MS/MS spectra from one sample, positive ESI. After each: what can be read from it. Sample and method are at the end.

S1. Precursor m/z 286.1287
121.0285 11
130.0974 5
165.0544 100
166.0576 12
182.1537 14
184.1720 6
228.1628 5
Formula candidates: C13H20NO6+, score 0.39. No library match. Elutes at 1.2 min.

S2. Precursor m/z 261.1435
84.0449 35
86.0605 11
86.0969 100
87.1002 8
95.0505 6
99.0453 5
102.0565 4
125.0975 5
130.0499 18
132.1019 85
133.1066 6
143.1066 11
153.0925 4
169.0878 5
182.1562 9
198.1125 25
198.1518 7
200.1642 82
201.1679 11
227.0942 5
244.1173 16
Neutral losses: NH3 to 244.1173, C5H7NO3 to 132.1019. Fragments with one fitting formula: 143.1066 C8H15O2+, 132.1019 C6H14NO2+, 130.0499 C5H8NO3+, 86.0969 C5H12N+, 86.0605 C4H8NO+, 84.0449 C4H6NO+. Often a marker: 86.0969 (leucine or isoleucine immonium), 84.0449 (glutamate or glutamine fragment); isomers are possible. Formula: undetermined. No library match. Elutes at 1.2 min.

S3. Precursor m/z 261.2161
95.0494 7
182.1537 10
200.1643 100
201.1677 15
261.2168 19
Formula candidates: C13H29N2O3+, score 0.11. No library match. Elutes at 1.4 min.

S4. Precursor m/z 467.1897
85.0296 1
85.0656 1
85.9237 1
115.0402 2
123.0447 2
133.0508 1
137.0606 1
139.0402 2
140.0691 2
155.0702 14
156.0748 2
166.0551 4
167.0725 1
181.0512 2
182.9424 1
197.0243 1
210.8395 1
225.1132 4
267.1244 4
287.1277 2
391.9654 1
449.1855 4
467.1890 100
Neutral losses: C6H12O6 to 287.1277. Fragments with one fitting formula: 155.0702 C8H11O3+, 133.0508 C6H5N4+. Formula: undetermined. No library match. Elutes at 1.5 min.

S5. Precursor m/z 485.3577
84.0821 6
102.0916 100 C5H12NO+
103.0961 5
123.1184 8
128.1084 7
140.0684 9
184.1697 7 C11H22NO+
302.1962 14 C15H28NO5+
485.3577 82 C26H49N2O6+ precursor
Likely formula C26H48N2O6 ([M+H]+, ion C26H49N2O6+). This scan alone may not settle the call. (p = 0.90). Elutes at 1.6 min.
Possible structures for C26H48N2O6 [M+H]+ (probability): CC1(C)CC(OC(=O)CCC(=O)OC2CC(C)(C)N(CCO)C(C)(C)C2)CC(C)(C)N1CCO: 44%; CCON1C(C)(C)CC(OC(=O)CCC(=O)OC2CC(C)(C)N(OCC)C(C)(C)C2)CC1(C)C: 5%; something else: 51%

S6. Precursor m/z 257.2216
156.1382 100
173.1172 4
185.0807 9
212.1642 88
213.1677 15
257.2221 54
Neutral losses: C2H7N to 212.1642. Fragments with one fitting formula: 156.1382 C9H18NO+. Formula candidates: C14H29N2O2+, score 0.42. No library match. Elutes at 1.8 min.

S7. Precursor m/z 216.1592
86.0605 16 C4H8NO+
87.0445 11 C4H7O2+
130.1226 6 C7H16NO+
156.1381 100 C9H18NO+
157.1416 5
198.1486 41 C11H20NO2+
199.1520 6
216.1591 15 C11H22NO3+ precursor
Likely formula C11H21NO3 ([M+H]+, ion C11H22NO3+). This scan alone may not settle the call. (p = 0.87). Elutes at 1.9 min.

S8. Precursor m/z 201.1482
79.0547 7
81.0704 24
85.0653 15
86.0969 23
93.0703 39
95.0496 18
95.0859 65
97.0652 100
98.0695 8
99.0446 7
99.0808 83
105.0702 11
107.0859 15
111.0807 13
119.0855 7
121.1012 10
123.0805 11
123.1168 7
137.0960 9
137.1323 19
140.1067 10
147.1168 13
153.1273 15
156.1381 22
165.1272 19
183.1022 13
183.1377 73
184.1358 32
Neutral losses: H2O to 183.1377, 2 H2O to 165.1272, 3 H2O to 147.1168, CH2O2 + H2O to 137.1323. Fragments with one fitting formula: 156.1381 C9H18NO+, 153.1273 C10H17O+, 140.1067 C8H14NO+, 137.1323 C10H17+, 123.1168 C9H15+, 111.0807 C7H11O+, 99.0808 C6H11O+, 99.0446 C5H7O2+, 97.0652 C6H9O+, 95.0859 C7H11+, 85.0653 C5H9O+, 81.0704 C6H9+. Formula: undetermined. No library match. Elutes at 1.9 min.

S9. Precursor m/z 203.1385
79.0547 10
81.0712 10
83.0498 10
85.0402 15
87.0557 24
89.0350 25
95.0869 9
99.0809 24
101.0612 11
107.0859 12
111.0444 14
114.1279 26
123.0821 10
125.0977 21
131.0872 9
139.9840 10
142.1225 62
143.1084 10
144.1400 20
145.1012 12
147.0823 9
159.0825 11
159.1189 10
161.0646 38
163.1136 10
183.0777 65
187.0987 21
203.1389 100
Composition C9H19N2O3+; not identified further. Elutes at 2.0 min.

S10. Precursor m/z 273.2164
212.1643 100 C12H22NO2+
213.1677 14
228.1591 17 C12H22NO3+
257.2220 4
273.2167 25 C14H29N2O3+ precursor
Likely formula C14H28N2O3 ([M+H]+, ion C14H29N2O3+). This scan alone may not settle the call. (p = 0.83). Elutes at 2.0 min.
Possible structures for C14H28N2O3 [M+H]+ (probability): 9-[3-(dimethylamino)propylamino]-9-oxononanoic acid, CN(C)CCCNC(=O)CCCCCCCC(=O)O: 37%; something else: 63%

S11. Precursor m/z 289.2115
123.0441 17 C7H7O2+
130.0498 7 C5H8NO3+
139.0388 32 C7H7O3+
147.0439 5 C9H7O2+
165.0544 6
228.1591 100 C12H22NO3+
229.1624 17
289.2115 17 C14H29N2O4+ precursor
Tentative composition C14H29N2O4+. (p = 0.61). Elutes at 2.0 min.
Possible structures for C14H28N2O4 [M+H]+ (probability): C[N+](C)([O-])CCCNC(=O)CCCCCCCC(=O)O (in silico): 16%; something else: 84%

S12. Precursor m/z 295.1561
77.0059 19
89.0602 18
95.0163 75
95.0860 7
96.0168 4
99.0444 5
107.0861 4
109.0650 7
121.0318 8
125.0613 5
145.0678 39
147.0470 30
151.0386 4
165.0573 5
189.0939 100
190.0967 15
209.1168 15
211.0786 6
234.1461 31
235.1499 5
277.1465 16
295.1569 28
Neutral losses: H2O to 277.1465. Formula candidates: C13H27O5S+, score 0.76. Top candidate: [M+H]+ of C13H26O5S. If C13H27O5S+: fragment formulas: 277.1465 C13H25O4S+, 211.0786 C11H15O2S+, 209.1168 C12H17O3+, 189.0939 C9H17O2S+, 165.0573 C6H13O3S+, 147.0470 C6H11O2S+, 145.0678 C7H13OS+, 121.0318 C4H9O2S+, 109.0650 C7H9O+, 107.0861 C8H11+, 99.0444 C5H7O2+, 95.0860 C7H11+, 95.0163 C2H7O2S+, 89.0602 C4H9O2+, 77.0059 C2H5OS+. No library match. Elutes at 2.0 min.

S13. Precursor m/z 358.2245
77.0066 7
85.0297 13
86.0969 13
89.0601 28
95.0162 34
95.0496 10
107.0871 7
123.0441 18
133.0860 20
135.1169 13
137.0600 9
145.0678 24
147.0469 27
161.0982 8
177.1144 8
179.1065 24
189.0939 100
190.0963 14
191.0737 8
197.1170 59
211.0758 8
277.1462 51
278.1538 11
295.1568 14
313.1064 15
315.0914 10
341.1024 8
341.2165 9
Fragments with one fitting formula: 137.0600 C8H9O2+, 135.1169 C10H15+, 133.0860 C6H13O3+, 123.0441 C7H7O2+, 95.0496 C6H7O+, 89.0601 C4H9O2+, 86.0969 C5H12N+. Often a marker: 133.0860 (polyethylene glycol unit), 89.0601 (polyethylene glycol unit); isomers are possible. Formula: undetermined. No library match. Elutes at 2.1 min.

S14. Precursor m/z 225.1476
93.0703 19 C7H9+
95.0495 18 C6H7O+
95.0859 15 C7H11+
97.0662 14
99.0444 30 C5H7O2+
105.0702 15 C8H9+
107.0857 27 C8H11+
109.0650 18 C7H9O+
109.1014 13 C8H13+
111.0806 16 C7H11O+
119.0857 25 C9H11+
121.0664 17
121.1012 27 C9H13+
123.0805 41 C8H11O+
125.0962 13 C8H13O+
135.0804 11 C9H11O+
137.0960 19 C9H13O+
139.0752 31 C8H11O2+
147.1167 12 C11H15+
149.0596 12
149.0980 34
161.1322 15 C12H17+
167.0701 100 C9H11O3+
167.1089 16
177.0544 30
189.1272 12 C13H17O+
207.1410 32
209.0807 13
Likely formula C13H20O3 ([M+H]+, ion C13H21O3+). (p = 0.74). Elutes at 2.1 min.

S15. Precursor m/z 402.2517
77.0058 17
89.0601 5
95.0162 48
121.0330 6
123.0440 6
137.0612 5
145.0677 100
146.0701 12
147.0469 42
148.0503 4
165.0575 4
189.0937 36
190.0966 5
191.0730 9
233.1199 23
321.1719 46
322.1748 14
Fragments with one fitting formula: 123.0440 C7H7O2+, 89.0601 C4H9O2+. Formula: undetermined. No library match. Elutes at 2.2 min.

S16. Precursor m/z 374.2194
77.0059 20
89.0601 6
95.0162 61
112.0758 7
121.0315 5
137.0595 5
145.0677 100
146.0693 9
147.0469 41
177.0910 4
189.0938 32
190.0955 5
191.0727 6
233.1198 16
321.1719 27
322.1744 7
Fragments with one fitting formula: 112.0758 C6H10NO+, 89.0601 C4H9O2+. Formula: undetermined. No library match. Elutes at 2.2 min.

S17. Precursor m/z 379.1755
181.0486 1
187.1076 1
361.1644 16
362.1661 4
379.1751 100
Neutral losses: H2O to 361.1644. Formula: undetermined. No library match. Elutes at 2.2 min.

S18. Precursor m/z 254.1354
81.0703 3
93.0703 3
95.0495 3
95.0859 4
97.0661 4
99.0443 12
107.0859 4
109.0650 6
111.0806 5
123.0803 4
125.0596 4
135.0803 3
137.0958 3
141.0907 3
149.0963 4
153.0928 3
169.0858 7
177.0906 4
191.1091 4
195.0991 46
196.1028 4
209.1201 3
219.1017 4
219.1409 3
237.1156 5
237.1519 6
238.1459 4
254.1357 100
Fragments with one fitting formula: 141.0907 C8H13O2+, 111.0806 C7H11O+, 99.0443 C5H7O2+, 95.0859 C7H11+, 81.0703 C6H9+. Formula: undetermined. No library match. Elutes at 2.2 min.

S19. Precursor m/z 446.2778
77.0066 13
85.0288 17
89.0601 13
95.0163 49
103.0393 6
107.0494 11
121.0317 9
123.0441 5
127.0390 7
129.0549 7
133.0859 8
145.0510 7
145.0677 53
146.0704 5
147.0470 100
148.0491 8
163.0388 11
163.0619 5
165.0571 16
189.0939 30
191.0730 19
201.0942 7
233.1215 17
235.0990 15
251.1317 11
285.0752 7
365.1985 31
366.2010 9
Fragments with one fitting formula: 145.0510 C7H5N4+, 133.0859 C6H13O3+, 129.0549 C6H9O3+, 127.0390 C6H7O3+, 123.0441 C7H7O2+, 107.0494 C7H7O+, 103.0393 C4H7O3+, 89.0601 C4H9O2+, 85.0288 C4H5O2+. Formula: undetermined. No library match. Elutes at 2.3 min.

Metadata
Source given for the study: environmental samples
Acquired on: Q Exactive
This injection: setting: roommates apartment; extract: 50% ethanol swab; material: surface swab
Project: MS Human Habitat Group 4
